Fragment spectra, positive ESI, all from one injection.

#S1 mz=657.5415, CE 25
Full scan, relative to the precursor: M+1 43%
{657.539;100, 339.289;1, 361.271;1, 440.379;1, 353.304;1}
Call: Tentative composition C40H74NaO5+. (p = 0.50). RT = 13.3 min.
Peaks:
  339.289: C21H39O3+
  361.271: C21H38NaO3+
  657.539: C40H74NaO5+ precursor

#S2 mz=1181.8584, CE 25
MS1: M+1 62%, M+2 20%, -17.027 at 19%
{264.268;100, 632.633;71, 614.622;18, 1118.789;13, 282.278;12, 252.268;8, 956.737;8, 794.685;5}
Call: [M+NH4]+ of C62H117NO18; a weak lead is iGb3Cer d18:1/26:0, CCCCCCCCCCCCCC=CC(O)C(COC1OC(CO)C(OC2OC(CO)C(O)C(OC3OC(CO)C(O)C(O)C3O)C2O)C(O)C1O)NC(=O)CCCCCCCCCCCCCCCCCCCCCCCCC or something close to it. Likely class: Sphingolipids. (p = 0.53). RT = 13.4 min.
Peaks:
  252.268: C17H34N+
  264.268: C18H34N+
  282.278: C18H36NO+
  794.685: C48H92NO7+

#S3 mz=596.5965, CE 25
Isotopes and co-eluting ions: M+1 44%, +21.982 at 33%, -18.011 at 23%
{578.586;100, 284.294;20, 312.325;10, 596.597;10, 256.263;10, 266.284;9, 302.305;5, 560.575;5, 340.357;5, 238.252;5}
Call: Probably Cer 38:0;O2, C38H77NO3, as [M+H]+. (p = 0.82). RT = 13.5 min.
Peaks:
  238.252: C16H32N+
  256.263: C16H34NO+
  266.284: C18H36N+
  284.294: C18H38NO+
  302.305: C18H40NO2+
  312.325: C20H42NO+
  340.357: C22H46NO+
  560.575: C38H74NO+
  578.586: C38H76NO2+
  596.597: C38H78NO3+ precursor

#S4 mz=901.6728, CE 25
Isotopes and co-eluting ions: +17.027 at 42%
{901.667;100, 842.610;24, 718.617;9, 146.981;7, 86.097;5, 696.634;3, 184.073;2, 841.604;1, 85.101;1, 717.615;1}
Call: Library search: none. No formula scored well. Fragments with one fitting formula: 86.097 C5H12N+, 85.101 C6H13+. RT = 13.5 min

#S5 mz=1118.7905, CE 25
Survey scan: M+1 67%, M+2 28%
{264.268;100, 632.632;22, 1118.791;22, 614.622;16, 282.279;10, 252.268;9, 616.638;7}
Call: [M+H-H2O]+ of C60H113NO18; a weak lead is CCCCCCCCCCCCCC=CC(O)C(COC1OC(CO)C(OC2OC(CO)C(OC3OC(CO)C(O)C(O)C3O)C(O)C2O)C(O)C1O)NC(=O)CCCCCCCCCCCCCCCCCCCCCCC or something close to it. Likely class: Sphingolipids. (p = 0.53). RT = 13.5 min.
Ranked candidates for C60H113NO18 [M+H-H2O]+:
  25% CCCCCCCCCCCCCC=CC(O)C(COC1OC(CO)C(OC2OC(CO)C(OC3OC(CO)C(O)C(O)C3O)C(O)C2O)C(O)C1O)NC(=O)CCCCCCCCCCCCCCCCCCCCCCC
  7% CCCCCCCCCCCCCC=CC(O)C(COC1OC(CO)C(O)C(OC2OC(CO)C(O)C(O)C2O)C1OC1OC(CO)C(O)C(O)C1O)NC(=O)CCCCCCCCCCCCCCCCCCCCCCC
  6% CCCCCCCCCCCCCC=CC(O)C(COC1OC(COC2OC(CO)C(OC3OC(CO)C(O)C(O)C3O)C(O)C2O)C(O)C(O)C1O)NC(=O)CCCCCCCCCCCCCCCCCCCCCCC
  6% iGb3Cer d18:1/24:0, CCCCCCCCCCCCCC=CC(O)C(COC1OC(CO)C(OC2OC(CO)C(O)C(OC3OC(CO)C(O)C(O)C3O)C2O)C(O)C1O)NC(=O)CCCCCCCCCCCCCCCCCCCCCCC
  56% not listed
Peaks:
  252.268: C17H34N+
  264.268: C18H34N+
  282.279: C18H36NO+
  616.638: C42H82NO+
  632.632: C42H82NO2+
  1118.791: C60H112NO17+ precursor

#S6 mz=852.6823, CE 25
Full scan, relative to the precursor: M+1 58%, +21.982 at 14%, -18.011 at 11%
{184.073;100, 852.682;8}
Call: Ion C50H95NO7P+, likely [M+H]+ of C50H94NO7P; structure open. Likely class: Glycerophospholipids. (p = 0.88). RT = 13.5 min.
Peaks:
  184.073: C5H15NO4P+
  852.682: C50H95NO7P+ precursor

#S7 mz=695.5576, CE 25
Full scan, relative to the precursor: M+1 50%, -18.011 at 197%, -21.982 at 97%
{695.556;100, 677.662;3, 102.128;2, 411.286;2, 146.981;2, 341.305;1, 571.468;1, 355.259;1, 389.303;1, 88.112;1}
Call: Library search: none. No formula scored well. Fragments with one fitting formula: 102.128 C6H16N+, 88.112 C5H14N+. RT = 13.5 min

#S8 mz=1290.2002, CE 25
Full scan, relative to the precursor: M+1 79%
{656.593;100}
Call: Composition C82H158N2NaO6+; not identified further. Another ion of the same compound would help confirm this. Some main peaks are unassigned, so the spectrum may be mixed. RT = 13.6 min

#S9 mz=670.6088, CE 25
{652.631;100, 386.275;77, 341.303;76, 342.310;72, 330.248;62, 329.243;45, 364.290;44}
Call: Composition C42H81NNaO3+; not identified further. Another ion of the same compound would help confirm this. The spectrum may be mixed. RT = 13.6 min

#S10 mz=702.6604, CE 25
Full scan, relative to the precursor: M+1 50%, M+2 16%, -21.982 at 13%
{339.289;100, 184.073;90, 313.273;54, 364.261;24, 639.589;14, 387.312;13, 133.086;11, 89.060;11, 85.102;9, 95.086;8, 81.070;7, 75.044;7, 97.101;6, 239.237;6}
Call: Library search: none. No formula scored well. Fragments with one fitting formula: 133.086 C6H13O3+, 97.101 C7H13+, 95.086 C7H11+, 89.060 C4H9O2+, 85.102 C6H13+, 81.070 C6H9+, 75.044 C3H7O2+. RT = 13.6 min

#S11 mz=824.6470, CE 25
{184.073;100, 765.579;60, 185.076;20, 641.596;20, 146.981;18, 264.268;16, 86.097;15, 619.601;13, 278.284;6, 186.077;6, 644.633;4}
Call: Tentative composition C46H92NNaO7P+. Another ion of the same compound would help confirm this. (p = 0.76) The spectrum may be mixed. RT = 13.6 min.
Peaks:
  86.097: C5H12N+
  146.981: C2H5NaO4P+
  264.268: C18H34N+
  278.284: C19H36N+
  765.579: C43H83NaO7P+

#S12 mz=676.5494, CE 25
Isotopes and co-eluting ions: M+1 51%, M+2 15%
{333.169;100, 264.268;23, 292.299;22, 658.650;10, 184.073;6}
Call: Composition C41H74NO6+; not identified further. RT = 13.7 min

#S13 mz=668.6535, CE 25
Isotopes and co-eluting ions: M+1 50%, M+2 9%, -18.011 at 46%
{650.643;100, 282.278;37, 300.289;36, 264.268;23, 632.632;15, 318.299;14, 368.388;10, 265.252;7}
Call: Composition C42H86NO4+; not identified further. Likely class: Sphingolipids. (p = 1.00). RT = 13.7 min.
Peaks:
  264.268: C18H34N+
  265.252: C18H33O+
  282.278: C18H36NO+
  300.289: C18H38NO2+
  368.388: C24H50NO+
  632.632: C42H82NO2+

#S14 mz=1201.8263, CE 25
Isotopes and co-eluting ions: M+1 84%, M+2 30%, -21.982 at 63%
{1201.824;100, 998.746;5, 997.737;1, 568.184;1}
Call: Tentative composition C62H118N2NaO18+. Another ion of the same compound would help confirm this. (p = 0.69). RT = 13.7 min.
Peaks:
  997.737: C60H101O11+
  998.746: C54H105NNaO13+
  1201.824: C62H118N2NaO18+ precursor

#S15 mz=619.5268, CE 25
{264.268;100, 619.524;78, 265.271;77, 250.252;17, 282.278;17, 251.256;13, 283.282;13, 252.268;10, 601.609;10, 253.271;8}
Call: Tentative composition C37H72NaO5+. Another ion of the same compound would help confirm this. Some main peaks are unassigned, so the spectrum may be mixed. The spectrum may be mixed. RT = 13.7 min

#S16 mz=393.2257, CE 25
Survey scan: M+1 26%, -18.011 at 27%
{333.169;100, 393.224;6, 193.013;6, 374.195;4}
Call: Ion C22H33O6+, likely [M+H]+ of C22H32O6; structure open. RT = 13.7 min

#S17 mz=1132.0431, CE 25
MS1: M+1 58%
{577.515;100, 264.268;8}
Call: Tentative composition C70H140NaO8+. Another ion of the same compound would help confirm this. Some main peaks are unassigned, so the spectrum may be mixed. RT = 13.7 min

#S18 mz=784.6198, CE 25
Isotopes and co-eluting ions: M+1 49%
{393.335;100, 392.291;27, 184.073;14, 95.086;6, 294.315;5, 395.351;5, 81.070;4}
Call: Composition C45H87NO7P+; not identified further. RT = 13.8 min

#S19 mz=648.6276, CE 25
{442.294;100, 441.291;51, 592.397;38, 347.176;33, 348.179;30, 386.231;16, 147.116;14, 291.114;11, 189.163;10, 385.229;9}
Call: Composition C42H82NO3+; not identified further. A better scan would help confirm this. RT = 13.8 min

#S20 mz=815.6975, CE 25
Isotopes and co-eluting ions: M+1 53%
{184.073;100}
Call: Ion C47H96N2O6P+, likely [M+H]+ of C47H95N2O6P; structure open. (p = 0.88). RT = 13.8 min.
Peaks:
  184.073: C5H15NO4P+

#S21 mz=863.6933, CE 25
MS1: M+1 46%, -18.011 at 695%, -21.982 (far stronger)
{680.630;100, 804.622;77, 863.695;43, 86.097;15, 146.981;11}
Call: Composition C49H97N2NaO6P+; not identified further. RT = 13.8 min

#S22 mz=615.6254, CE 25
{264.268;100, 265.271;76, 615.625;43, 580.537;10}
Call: Probably Cer 42:1;O2, C42H83NO3, as [M+H-2H2O]+. What was isolated is the M+1 isotope of that ion. (p = 0.82). RT = 13.8 min

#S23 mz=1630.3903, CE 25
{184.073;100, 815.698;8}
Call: Probably SM 42:1;O2, C47H95N2O6P, as [2M+H]+. Another ion of the same compound would help confirm this. (p = 0.82). RT = 13.8 min

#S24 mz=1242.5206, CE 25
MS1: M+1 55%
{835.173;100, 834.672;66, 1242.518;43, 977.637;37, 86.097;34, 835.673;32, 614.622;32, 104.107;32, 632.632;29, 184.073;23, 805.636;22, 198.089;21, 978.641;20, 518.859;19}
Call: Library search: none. No formula scored well. Fragments with one fitting formula: 104.107 C5H14NO+, 86.097 C5H12N+. Often a marker: 104.107 (choline); isomers are possible. RT = 13.8 min

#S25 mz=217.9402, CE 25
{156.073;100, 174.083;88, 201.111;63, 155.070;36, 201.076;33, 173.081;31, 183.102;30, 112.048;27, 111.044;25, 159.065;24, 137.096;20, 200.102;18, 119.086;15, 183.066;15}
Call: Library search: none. No formula scored well. RT = 13.8 min

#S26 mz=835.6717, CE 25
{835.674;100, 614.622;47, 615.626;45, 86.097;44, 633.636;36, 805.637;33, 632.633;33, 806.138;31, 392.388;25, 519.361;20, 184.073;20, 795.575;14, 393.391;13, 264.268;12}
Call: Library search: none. No formula scored well. Fragments with one fitting formula: 86.097 C5H12N+. RT = 13.9 min

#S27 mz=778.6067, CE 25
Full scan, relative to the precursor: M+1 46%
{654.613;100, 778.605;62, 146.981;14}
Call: Tentative composition C44H86NNaO6P+. Another ion of the same compound would help confirm this. RT = 13.9 min

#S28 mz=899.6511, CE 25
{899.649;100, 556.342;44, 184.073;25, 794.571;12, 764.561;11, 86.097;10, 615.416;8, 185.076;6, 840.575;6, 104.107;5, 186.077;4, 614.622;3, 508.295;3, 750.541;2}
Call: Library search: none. No formula scored well. Fragments with one fitting formula: 104.107 C5H14NO+, 86.097 C5H12N+. RT = 13.9 min

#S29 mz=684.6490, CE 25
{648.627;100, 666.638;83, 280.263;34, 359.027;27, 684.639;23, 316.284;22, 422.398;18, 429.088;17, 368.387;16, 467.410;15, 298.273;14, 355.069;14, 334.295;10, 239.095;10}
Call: Composition C42H86NO5+; not identified further. RT = 13.9 min

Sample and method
Organism: Homo sapiens
Mass spectrometer: ABI Sciex 6600 TripleTOF
Strain: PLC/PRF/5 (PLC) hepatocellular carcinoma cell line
Material: Cultured cells
Genotype: circLARP2 knockout
This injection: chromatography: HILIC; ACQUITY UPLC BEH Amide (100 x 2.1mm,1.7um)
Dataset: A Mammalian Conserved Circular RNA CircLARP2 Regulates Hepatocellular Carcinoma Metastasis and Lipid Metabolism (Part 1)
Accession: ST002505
